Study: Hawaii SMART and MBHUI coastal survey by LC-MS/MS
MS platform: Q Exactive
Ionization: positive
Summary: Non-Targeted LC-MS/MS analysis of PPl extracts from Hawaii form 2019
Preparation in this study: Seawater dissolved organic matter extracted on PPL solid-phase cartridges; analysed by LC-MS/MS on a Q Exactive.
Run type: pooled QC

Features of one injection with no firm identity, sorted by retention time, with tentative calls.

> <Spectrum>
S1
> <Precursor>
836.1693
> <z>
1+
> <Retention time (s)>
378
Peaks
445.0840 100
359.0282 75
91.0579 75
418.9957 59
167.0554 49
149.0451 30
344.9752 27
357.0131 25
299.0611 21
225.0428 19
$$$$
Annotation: Reads as siloxane background ion. A better scan would help confirm this.

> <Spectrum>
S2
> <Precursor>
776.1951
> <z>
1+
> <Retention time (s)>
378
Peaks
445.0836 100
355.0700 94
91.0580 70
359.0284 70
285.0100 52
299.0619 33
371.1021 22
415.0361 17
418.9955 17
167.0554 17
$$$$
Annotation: Reads as siloxane background ion.

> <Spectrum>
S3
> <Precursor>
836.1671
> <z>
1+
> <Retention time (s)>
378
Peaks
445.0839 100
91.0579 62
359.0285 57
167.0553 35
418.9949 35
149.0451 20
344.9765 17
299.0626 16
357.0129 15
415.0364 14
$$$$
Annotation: Reads as siloxane background ion. A better scan would help confirm this.
